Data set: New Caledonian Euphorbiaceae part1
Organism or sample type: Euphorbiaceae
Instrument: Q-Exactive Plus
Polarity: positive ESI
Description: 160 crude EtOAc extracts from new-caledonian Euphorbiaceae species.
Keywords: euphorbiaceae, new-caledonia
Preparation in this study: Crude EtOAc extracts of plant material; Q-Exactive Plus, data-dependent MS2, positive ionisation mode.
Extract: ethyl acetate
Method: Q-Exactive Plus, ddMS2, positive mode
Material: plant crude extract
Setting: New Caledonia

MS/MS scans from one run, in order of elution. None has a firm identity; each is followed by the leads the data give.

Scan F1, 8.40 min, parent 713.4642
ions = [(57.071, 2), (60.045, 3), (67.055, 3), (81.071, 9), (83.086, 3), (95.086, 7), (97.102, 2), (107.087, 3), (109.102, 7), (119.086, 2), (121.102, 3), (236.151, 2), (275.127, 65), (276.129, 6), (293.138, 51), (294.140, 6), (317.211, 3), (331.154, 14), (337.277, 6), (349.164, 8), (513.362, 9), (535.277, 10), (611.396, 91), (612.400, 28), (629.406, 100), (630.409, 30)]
Fragments with one fitting formula: 95.086 C7H11+, 81.071 C6H9+.

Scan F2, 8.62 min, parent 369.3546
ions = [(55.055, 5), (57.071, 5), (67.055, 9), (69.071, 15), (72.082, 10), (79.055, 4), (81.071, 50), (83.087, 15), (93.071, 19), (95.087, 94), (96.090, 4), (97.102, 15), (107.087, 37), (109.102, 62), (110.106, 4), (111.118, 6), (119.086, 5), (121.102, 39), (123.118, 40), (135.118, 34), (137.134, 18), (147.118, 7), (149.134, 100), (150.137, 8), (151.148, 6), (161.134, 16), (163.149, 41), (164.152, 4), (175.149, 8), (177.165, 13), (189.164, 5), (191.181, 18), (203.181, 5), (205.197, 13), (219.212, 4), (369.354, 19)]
Fragments with one fitting formula: 151.148 C11H19+, 119.086 C9H11+.

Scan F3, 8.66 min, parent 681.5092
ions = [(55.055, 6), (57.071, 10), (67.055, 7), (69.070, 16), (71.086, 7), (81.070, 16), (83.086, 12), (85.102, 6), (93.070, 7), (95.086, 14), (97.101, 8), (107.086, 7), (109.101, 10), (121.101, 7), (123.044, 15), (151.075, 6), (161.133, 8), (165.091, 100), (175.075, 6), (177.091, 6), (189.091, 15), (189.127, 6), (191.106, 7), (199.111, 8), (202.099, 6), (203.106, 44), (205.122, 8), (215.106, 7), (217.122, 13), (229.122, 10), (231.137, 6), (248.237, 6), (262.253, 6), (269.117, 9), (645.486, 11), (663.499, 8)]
Fragments with one fitting formula: 161.133 C12H17+, 123.044 C7H7O2+, 109.101 C8H13+, 107.086 C8H11+, 97.101 C7H13+, 95.086 C7H11+, 93.070 C7H9+, 85.102 C6H13+, 83.086 C6H11+, 81.070 C6H9+, 71.086 C5H11+, 69.070 C5H9+, 67.055 C5H7+, 57.071 C4H9+, 55.055 C4H7+.

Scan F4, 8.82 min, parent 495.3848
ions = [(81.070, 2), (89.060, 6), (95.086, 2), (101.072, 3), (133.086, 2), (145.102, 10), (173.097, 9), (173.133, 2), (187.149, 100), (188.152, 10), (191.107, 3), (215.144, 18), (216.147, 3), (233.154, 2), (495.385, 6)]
Fragments with one fitting formula: 145.102 C11H13+, 89.060 C4H9O2+.

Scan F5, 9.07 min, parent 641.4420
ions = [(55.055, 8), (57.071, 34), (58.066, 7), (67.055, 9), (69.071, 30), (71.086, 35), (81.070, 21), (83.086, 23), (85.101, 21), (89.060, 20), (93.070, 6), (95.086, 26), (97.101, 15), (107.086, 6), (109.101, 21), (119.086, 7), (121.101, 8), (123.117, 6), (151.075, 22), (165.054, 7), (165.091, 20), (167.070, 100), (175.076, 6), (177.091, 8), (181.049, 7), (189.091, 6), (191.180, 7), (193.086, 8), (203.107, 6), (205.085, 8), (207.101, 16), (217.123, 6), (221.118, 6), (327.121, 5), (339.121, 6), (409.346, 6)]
Fragments with one fitting formula: 119.086 C9H11+, 109.101 C8H13+, 107.086 C8H11+, 97.101 C7H13+, 95.086 C7H11+, 93.070 C7H9+, 89.060 C4H9O2+, 85.101 C6H13+, 83.086 C6H11+, 81.070 C6H9+, 71.086 C5H11+, 69.071 C5H9+, 67.055 C5H7+, 58.066 C3H8N+, 57.071 C4H9+, 55.055 C4H7+. Possible markers: 89.060 (polyethylene glycol unit).

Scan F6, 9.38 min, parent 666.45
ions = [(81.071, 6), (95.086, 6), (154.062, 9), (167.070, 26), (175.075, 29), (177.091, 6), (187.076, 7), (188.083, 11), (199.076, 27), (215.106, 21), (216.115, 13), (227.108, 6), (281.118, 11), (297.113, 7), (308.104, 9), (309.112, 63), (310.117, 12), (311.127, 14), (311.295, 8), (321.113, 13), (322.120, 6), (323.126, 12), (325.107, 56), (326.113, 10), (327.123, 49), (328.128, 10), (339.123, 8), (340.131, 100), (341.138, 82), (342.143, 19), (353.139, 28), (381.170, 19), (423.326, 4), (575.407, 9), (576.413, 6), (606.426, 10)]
Fragments with one fitting formula: 95.086 C7H11+, 81.071 C6H9+.

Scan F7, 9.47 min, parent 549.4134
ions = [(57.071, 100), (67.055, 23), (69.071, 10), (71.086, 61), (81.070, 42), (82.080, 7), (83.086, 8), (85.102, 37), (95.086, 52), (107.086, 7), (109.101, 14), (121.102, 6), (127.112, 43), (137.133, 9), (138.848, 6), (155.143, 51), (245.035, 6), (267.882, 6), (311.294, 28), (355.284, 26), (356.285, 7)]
Fragments with one fitting formula: 137.133 C10H17+, 127.112 C8H15O+, 109.101 C8H13+, 107.086 C8H11+, 95.086 C7H11+, 85.102 C6H13+, 83.086 C6H11+, 81.070 C6H9+, 71.086 C5H11+, 69.071 C5H9+, 67.055 C5H7+, 57.071 C4H9+.

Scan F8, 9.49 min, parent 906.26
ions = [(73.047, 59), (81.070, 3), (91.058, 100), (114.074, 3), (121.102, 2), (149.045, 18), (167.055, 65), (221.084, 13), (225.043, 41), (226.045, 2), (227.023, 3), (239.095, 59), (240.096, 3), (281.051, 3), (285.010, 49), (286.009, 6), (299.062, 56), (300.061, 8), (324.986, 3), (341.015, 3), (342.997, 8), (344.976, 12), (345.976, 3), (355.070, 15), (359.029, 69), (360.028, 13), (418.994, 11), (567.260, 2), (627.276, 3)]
Likely siloxane background ion. Estimated probability 0.95.
